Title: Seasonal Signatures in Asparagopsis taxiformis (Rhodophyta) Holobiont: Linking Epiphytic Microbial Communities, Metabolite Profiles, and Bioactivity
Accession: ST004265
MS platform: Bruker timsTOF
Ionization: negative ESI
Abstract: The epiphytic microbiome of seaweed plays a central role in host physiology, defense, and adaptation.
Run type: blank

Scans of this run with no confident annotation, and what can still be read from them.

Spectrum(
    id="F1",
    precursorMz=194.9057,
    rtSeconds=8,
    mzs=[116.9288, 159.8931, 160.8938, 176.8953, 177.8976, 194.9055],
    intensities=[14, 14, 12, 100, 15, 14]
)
Likely inorganic or metal-containing ion. Estimated probability 0.80.

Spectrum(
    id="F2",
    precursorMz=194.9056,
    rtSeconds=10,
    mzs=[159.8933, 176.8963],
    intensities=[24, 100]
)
Likely inorganic or metal-containing ion. This scan alone may not settle the call. Estimated probability 0.78.

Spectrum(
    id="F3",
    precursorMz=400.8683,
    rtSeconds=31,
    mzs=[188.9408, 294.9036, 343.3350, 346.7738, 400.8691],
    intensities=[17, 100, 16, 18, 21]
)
Likely inorganic or metal-containing ion. This scan alone may not settle the call. Estimated probability 0.78.

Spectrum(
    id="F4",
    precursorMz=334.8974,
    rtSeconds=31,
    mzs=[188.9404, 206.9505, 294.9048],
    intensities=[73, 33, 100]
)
Likely inorganic or metal-containing ion. Estimated probability 0.80.

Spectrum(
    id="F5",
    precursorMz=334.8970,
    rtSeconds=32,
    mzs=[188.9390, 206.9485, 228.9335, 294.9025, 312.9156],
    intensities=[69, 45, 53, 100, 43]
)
Likely inorganic or metal-containing ion. Estimated probability 0.80.

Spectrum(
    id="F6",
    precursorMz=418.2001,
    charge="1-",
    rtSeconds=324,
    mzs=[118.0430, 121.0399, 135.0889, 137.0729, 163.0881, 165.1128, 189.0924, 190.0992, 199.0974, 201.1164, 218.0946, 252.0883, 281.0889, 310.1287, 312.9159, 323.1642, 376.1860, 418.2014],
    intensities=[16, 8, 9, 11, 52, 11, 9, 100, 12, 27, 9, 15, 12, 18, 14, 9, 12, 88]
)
Ion C22H24N7O2-, likely [M-H]- of C22H25N7O2; structure open. Estimated probability 0.72.
Assigned peaks: m/z 118.0430 C8H6O-• | m/z 121.0399 C6H5N2O- | m/z 137.0729 C7H9N2O- | m/z 163.0881 C9H11N2O- | m/z 189.0924 C12H13O2- | m/z 190.0992 C10H12N3O- | m/z 201.1164 C13H15NO-• | m/z 218.0946 C11H12N3O2- | m/z 252.0883 C13H10N5O- | m/z 418.2014 C22H24N7O2- (precursor)

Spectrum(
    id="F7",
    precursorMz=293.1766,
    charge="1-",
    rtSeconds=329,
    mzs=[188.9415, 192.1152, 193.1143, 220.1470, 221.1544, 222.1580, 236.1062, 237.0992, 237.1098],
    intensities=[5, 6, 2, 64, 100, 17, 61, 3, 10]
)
[M-H]- of C17H26O4; a weak lead is CC(C)(C)C1=CC(O)(CCC(=O)O)C=C(C(C)(C)C)C1=O or something close to it. Estimated probability 0.51.
Ranked candidates for C17H26O4 [M-H]-: CC(C)(C)C1=CC(O)(CCC(=O)O)C=C(C(C)(C)C)C1=O (0.44) | 2-(3,5-ditert-butyl-4-hydroxyphenoxy)propanoic acid, CC(Oc1cc(C(C)(C)C)c(O)c(C(C)(C)C)c1)C(=O)O (0.10) | something else (0.46)
Assigned peaks: m/z 220.1470 C14H20O2-• | m/z 221.1544 C14H21O2- loss of C3H4O2 | m/z 236.1062 C13H16O4-•

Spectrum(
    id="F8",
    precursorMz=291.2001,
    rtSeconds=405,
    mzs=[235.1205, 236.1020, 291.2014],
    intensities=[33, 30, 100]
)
Best ion formula, uncertain: C15H31O3S-. Another ion of the same compound would help confirm this.
